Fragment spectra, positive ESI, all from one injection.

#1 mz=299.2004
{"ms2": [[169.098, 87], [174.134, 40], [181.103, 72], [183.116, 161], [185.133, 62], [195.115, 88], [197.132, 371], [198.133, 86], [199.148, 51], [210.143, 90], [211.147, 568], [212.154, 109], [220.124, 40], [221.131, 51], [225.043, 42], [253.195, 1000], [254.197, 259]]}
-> Composition C20H27O2+; not identified further. A better scan would help confirm this. It comes off at 372 s.
Assigned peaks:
  m/z 185.133 C14H17+ loss of C6H10O2
  m/z 197.132 C15H17+ loss of C5H10O2
  m/z 199.148 C15H19+ loss of C5H8O2
  m/z 211.147 C16H19+ loss of C4H8O2
  m/z 221.131 C17H17+ loss of C3H10O2
  m/z 253.195 C19H25+ loss of CH2O2

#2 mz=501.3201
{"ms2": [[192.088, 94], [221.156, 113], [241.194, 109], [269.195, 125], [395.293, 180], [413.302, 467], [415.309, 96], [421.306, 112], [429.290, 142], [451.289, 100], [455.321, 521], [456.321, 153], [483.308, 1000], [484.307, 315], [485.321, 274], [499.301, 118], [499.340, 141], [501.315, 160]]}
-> Composition C30H45O6+; not identified further. It comes off at 352 s.

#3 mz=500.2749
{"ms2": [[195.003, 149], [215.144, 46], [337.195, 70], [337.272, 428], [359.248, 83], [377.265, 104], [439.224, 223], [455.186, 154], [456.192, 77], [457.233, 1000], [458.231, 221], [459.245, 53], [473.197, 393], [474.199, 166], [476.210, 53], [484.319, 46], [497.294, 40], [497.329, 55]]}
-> Probably LPE 18:2, C23H44NO7P, as [M+Na]+. It comes off at 379 s.
Assigned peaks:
  m/z 195.003 C3H9NaO6P+
  m/z 337.272 C19H38NaO3+ loss of C4H6NO4P
  m/z 377.265 C21H38NaO4+ loss of C2H6NO3P
  m/z 457.233 C21H39NaO7P+ loss of C2H5N

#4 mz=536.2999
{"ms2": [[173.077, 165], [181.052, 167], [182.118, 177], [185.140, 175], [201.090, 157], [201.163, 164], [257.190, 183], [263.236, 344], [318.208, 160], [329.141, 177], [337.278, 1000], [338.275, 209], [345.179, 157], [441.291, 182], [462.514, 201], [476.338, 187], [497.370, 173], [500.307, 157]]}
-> Ion formula probably C25H47NO9P+. A better scan would help confirm this. It comes off at 370 s.

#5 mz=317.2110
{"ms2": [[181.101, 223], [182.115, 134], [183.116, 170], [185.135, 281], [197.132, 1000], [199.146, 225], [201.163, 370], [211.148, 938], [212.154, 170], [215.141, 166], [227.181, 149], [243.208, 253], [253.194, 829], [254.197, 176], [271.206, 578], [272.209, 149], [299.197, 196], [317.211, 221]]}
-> Ion C20H29O3+, likely [M+H]+ of C20H28O3; structure open. It comes off at 367 s.
Assigned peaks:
  m/z 183.116 C14H15+ loss of C6H14O3
  m/z 197.132 C15H17+ loss of C5H12O3
  m/z 201.163 C15H21+ loss of C5H8O3
  m/z 211.148 C16H19+ loss of C4H10O3
  m/z 253.194 C19H25+ loss of CH2O2 + H2O
  m/z 271.206 C19H27O+ loss of CH2O2
  m/z 317.211 precursor

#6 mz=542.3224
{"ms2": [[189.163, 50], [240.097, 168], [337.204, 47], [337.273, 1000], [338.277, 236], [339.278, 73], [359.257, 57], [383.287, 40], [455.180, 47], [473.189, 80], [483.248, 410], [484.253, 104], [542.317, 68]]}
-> Ion C26H50NNaO7P+, likely [M+Na]+ of C26H50NO7P; structure open. Class: Glycerophospholipids. It comes off at 374 s.
Assigned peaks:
  m/z 189.163 C14H21+
  m/z 337.273 C21H37O3+
  m/z 483.248 C23H41NaO7P+ loss of C3H9N
  m/z 542.317 precursor

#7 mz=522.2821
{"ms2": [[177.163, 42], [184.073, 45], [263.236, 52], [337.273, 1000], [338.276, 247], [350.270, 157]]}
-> Ion formula probably C24H45NO9P+. Class: Glycerophospholipids. It comes off at 373 s.
Assigned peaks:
  m/z 177.163 C13H21+
  m/z 184.073 C5H15NO4P+
  m/z 263.236 C18H31O+
  m/z 337.273 C21H37O3+ loss of C3H8NO6P

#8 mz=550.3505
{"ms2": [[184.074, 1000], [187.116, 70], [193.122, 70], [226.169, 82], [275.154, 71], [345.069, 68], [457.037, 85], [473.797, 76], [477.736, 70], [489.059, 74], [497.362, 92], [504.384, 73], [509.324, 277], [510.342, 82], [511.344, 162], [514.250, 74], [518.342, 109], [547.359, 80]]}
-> Ion formula probably C27H53NO8P+. Class: Glycerophospholipids. It comes off at 353 s.
Assigned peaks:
  m/z 184.074 C5H15NO4P+
  m/z 193.122 C12H17O2+
  m/z 509.324 C25H50O8P+ loss of C2H3N

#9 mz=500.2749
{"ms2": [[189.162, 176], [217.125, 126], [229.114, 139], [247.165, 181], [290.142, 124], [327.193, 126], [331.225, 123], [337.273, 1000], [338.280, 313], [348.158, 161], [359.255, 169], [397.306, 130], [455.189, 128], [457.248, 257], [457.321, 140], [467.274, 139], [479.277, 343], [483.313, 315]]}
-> Ion formula probably C23H44NNaO7P+. A better scan would help confirm this. It comes off at 374 s.

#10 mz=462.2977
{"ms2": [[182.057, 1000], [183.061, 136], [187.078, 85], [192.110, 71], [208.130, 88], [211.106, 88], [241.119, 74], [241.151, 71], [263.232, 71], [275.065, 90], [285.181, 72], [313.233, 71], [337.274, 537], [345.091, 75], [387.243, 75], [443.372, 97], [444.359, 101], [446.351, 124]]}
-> Ion formula probably C23H45NO6P+. Another ion of the same compound would help confirm this. It comes off at 377 s.
Assigned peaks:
  m/z 182.057 C5H13NO4P+
  m/z 241.119 C9H22O5P+
  m/z 285.181 C12H30O5P+ loss of C11H15NO
  m/z 337.274 C21H37O3+ loss of C2H8NO3P

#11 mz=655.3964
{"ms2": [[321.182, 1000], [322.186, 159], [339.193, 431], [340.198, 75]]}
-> Ion formula probably C40H56NaO6+. It comes off at 373 s.
Assigned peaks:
  m/z 321.182 C20H26NaO2+
  m/z 339.193 C20H28NaO3+

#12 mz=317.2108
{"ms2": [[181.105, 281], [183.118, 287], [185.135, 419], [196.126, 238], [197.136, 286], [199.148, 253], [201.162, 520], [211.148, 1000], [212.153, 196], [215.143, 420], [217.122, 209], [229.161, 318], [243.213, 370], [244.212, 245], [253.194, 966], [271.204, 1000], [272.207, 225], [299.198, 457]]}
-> Ion C20H29O3+, likely [M+H]+ of C20H28O3; structure open. It comes off at 367 s.

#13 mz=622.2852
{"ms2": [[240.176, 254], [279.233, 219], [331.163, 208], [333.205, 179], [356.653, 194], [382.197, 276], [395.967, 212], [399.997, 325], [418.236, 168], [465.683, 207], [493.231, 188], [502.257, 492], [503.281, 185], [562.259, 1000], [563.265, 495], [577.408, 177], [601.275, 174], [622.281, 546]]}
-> Ion formula probably C29H45NNaO12+. A better scan would help confirm this. It comes off at 353 s.

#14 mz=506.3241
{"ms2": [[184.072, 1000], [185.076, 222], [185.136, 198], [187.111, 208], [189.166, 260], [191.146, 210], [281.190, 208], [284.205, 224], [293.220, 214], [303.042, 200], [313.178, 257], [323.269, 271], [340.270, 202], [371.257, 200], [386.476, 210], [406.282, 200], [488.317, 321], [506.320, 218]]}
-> Ion formula probably C25H49NO7P+. It comes off at 365 s.

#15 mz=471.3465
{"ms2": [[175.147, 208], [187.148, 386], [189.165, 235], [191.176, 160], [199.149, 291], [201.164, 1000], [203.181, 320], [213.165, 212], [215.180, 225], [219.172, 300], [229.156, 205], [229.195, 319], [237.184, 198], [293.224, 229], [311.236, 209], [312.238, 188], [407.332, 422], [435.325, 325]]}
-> Ion C30H47O4+, likely [M+H]+ of C30H46O4; structure open. It comes off at 357 s.

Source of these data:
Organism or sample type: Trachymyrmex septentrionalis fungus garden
Acquired on: maXis
Run details: method: C18 reversed phase, ESI, maXis Q-TOF; extract: dichloromethane/methanol; material: fungus garden
Dataset: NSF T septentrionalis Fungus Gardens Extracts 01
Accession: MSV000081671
